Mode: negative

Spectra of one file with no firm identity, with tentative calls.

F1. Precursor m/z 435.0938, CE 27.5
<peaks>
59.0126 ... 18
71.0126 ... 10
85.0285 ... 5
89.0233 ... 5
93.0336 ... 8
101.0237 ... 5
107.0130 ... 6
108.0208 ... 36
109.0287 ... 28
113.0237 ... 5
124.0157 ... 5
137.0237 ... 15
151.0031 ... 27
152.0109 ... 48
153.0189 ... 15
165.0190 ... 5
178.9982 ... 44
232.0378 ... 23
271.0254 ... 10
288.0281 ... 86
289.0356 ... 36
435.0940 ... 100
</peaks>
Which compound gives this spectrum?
C20H19O11-; most likely C20H20O11 as [M-H]-. No structure assigned.
Annotated peaks: 435.0940 precursor | 289.0356 C14H9O7- | 288.0281 C14H8O7-• | 232.0378 C12H8O5-• | 165.0190 C8H5O4- | 153.0189 C7H5O4- | 152.0109 C7H4O4-• | 137.0237 C7H5O3- | 113.0237 C5H5O3- | 109.0287 C6H5O2- | 108.0208 C6H4O2-• | 101.0237 C4H5O3-

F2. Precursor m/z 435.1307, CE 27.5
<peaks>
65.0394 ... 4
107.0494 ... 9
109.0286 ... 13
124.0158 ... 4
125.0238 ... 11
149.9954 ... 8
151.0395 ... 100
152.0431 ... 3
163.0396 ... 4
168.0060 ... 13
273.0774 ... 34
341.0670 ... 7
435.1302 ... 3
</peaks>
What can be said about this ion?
Tentatively O=C(CCc1ccc(O)c(OC2OC(CO)C(O)C(O)C2O)c1)c1ccc(O)cc1O or a related isomer (C21H24O10, [M-H]-). Likely class: Flavonoids.
Annotated peaks: 435.1302 precursor | 341.0670 C18H13O7- loss of C3H10O3 | 273.0774 C15H13O5- | 168.0060 C7H4O5-• | 151.0395 C8H7O3- | 125.0238 C6H5O3- | 109.0286 C6H5O2- | 107.0494 C7H7O- | 65.0394 C5H5-

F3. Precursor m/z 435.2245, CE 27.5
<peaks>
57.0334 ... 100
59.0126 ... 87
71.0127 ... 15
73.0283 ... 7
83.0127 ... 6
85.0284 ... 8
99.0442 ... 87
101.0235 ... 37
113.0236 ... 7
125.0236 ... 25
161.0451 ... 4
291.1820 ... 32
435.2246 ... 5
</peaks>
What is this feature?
Candidate ion formulas, none certain: C21H31N4O6-, score 0.18. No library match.

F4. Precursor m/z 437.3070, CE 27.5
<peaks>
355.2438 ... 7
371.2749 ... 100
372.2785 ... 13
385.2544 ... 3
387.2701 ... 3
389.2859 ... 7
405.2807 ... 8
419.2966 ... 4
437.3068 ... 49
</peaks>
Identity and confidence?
Candidate ion formulas, none certain: C29H41O3-, score 0.83. If right, neutral C29H42O3, [M-H]-. Under C29H41O3-: fragment formulas: 405.2807 C28H37O2-, 389.2859 C28H37O-, 371.2749 C28H35-, 355.2438 C27H31-. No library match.

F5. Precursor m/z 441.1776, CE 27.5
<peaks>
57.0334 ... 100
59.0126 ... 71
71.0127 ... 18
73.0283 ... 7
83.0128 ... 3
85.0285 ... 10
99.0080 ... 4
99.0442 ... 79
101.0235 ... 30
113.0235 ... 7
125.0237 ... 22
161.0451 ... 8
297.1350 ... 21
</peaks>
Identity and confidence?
Candidate ion formulas, none certain: C22H25N4O6-, score 0.43. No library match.

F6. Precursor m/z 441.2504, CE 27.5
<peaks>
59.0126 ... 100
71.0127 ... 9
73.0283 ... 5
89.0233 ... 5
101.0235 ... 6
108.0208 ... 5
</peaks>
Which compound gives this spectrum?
Candidate ion formulas, none certain: C24H33N4O4-, score 0.48. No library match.

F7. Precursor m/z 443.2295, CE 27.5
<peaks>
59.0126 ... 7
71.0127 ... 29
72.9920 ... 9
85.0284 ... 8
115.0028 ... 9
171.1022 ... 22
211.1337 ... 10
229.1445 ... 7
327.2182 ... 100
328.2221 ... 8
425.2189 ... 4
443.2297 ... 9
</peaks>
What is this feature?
C22H35O9-; most likely C22H36O9 as [M-H]-. No structure assigned.
Annotated peaks: 443.2297 precursor | 327.2182 C18H31O5- | 229.1445 C12H21O4- | 211.1337 C12H19O3- | 171.1022 C9H15O3- | 115.0028 C4H3O4-

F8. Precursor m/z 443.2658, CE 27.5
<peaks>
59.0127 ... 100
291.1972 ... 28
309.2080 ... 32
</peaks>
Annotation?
Candidate ion formulas, none certain: C24H35N4O4-, score 0.43. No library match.

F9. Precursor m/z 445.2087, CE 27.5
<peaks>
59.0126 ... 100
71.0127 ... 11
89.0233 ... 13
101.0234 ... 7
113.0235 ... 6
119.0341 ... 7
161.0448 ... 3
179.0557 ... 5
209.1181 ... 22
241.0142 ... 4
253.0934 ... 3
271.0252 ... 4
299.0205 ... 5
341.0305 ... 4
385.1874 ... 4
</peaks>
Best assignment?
Best ion formula, uncertain: C21H33O10-. This spectrum alone may not be enough to confirm it.

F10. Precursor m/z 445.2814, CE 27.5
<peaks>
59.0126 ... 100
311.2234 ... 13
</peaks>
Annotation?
Candidate ion formulas, none certain: C24H37N4O4-, score 0.57. If right, neutral C24H38N4O4, [M-H]-. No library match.

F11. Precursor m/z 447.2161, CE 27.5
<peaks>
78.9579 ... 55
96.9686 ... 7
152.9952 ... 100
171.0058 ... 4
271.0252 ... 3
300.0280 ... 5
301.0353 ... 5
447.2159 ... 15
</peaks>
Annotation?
Probably LPA 18:3;O, C21H37O8P, as [M-H]-.
Annotated peaks: 447.2159 precursor | 171.0058 C3H8O6P- | 152.9952 C3H6O5P-

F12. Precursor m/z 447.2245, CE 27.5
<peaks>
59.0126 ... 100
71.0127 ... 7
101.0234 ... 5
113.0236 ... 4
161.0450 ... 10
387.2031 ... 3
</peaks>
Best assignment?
Candidate ion formulas, none certain: C22H31N4O6-, score 0.44. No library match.

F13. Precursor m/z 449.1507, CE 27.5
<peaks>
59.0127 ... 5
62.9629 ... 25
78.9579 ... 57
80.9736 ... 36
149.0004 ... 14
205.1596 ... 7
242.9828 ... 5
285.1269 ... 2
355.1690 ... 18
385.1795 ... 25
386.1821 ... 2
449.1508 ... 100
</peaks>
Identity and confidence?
C19H31O8P2-; most likely C19H32O8P2 as [M-H]-. No structure assigned.

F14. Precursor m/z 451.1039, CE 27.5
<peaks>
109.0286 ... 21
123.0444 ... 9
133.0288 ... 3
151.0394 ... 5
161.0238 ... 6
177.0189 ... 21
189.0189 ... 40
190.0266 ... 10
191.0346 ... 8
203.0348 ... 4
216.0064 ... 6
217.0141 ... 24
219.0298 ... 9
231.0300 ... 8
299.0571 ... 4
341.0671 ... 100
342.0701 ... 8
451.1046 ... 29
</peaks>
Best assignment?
C24H19O9-; most likely C24H20O9 as [M-H]-. No structure assigned.
Chance of each structure for C24H20O9 [M-H]-: Cinchonain-Ib, O=C1CC(c2ccc(O)c(O)c2)c2c(cc(O)c3c2OC(c2ccc(O)c(O)c2)C(O)C3)O1 (0.30) | cinchonain Id, O=C1CC(c2ccc(O)c(O)c2)c2c(O)cc3c(c2O1)CC(O)C(c1ccc(O)c(O)c1)O3 (0.21) | O=C1CC(c2ccc(O)c(O)c2)c2c(cc3c(c2O)CC(O)C(c2ccc(O)c(O)c2)O3)O1 (0.05) | not listed (0.44)
Annotated peaks: 451.1046 precursor | 341.0671 C18H13O7- | 299.0571 C16H11O6- | 231.0300 C12H7O5- | 219.0298 C11H7O5- | 191.0346 C10H7O4- | 177.0189 C9H5O4- | 161.0238 C9H5O3- | 151.0394 C8H7O3- | 123.0444 C7H7O2- | 109.0286 C6H5O2-

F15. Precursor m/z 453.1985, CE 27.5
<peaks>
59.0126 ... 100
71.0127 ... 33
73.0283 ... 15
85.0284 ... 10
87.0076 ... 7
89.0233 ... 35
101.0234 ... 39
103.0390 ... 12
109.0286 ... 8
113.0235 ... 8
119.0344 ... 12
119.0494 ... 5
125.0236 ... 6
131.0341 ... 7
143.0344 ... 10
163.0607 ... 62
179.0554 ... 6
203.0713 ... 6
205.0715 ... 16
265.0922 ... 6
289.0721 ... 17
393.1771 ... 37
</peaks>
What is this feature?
Mass differences fit C2H4O2 to 393.1771. Candidate ion formulas, none certain: C20H29N4O8-, score 0.27. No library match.

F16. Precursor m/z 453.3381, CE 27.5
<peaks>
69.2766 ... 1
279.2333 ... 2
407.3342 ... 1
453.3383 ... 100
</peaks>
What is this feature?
Ion formula C30H45O3-; adduct and structure open.

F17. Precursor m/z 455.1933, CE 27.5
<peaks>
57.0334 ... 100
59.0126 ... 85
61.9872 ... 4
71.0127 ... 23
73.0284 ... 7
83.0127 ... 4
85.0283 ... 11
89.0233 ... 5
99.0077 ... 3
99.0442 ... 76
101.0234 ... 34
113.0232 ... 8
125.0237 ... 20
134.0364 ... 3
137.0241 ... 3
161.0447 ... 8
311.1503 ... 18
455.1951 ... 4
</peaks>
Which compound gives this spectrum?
Candidate ion formulas, none certain: C23H27N4O6-, score 0.44. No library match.

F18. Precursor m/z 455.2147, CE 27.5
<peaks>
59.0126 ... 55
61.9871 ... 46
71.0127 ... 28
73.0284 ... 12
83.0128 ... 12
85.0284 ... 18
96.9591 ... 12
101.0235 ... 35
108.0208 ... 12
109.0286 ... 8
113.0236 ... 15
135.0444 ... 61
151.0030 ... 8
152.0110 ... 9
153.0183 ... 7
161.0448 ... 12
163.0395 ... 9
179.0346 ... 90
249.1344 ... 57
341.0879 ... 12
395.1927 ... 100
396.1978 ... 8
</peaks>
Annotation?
Low-mass fragments fit 108.0208 C4H2N3O-. Candidate ion formulas, none certain: C20H31N4O8-, score 0.13. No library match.

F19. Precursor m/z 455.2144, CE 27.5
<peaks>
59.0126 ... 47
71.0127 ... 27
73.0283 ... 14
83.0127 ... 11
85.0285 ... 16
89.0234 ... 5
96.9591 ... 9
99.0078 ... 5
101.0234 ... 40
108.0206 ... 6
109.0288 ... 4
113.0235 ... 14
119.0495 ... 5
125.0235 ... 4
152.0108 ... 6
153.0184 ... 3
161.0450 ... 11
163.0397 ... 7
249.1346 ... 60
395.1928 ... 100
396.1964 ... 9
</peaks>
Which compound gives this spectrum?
Mass differences fit C2H4O2 to 395.1928. Low-mass fragments fit 108.0206 C4H2N3O-. Candidate ion formulas, none certain: C20H31N4O8-, score 0.18. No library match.

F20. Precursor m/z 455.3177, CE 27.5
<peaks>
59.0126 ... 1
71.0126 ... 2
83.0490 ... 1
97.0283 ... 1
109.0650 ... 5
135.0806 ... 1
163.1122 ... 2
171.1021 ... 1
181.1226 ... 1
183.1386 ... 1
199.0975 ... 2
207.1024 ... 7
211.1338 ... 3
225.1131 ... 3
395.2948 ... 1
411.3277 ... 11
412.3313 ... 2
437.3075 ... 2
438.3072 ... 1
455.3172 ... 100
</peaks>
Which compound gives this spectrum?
Best ion formula, uncertain: C29H43O4-.
Annotated peaks: 455.3172 precursor | 437.3075 C29H41O3- loss of H2O | 411.3277 C28H43O2- loss of CO2 | 395.2948 C27H39O2- loss of C2H4O2 | 225.1131 C12H17O4- | 211.1338 C12H19O3- | 207.1024 C12H15O3- | 199.0975 C10H15O4- | 183.1386 C11H19O2- | 181.1226 C11H17O2- | 171.1021 C9H15O3- | 163.1122 C11H15O- | 135.0806 C9H11O- | 109.0650 C7H9O-

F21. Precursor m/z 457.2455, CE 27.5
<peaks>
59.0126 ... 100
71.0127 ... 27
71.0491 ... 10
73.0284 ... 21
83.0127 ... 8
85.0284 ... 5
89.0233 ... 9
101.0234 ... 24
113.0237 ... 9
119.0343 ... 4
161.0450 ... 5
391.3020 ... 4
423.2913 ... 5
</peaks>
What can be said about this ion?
Candidate ion formulas, none certain: C24H33N4O5-, score 0.36. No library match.

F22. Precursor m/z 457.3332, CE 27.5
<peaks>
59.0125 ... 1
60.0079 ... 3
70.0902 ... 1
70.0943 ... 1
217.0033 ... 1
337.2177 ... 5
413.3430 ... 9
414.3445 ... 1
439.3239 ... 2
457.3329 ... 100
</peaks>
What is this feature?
C29H45O4-; most likely C29H46O4 as [M-H]-. No structure assigned.
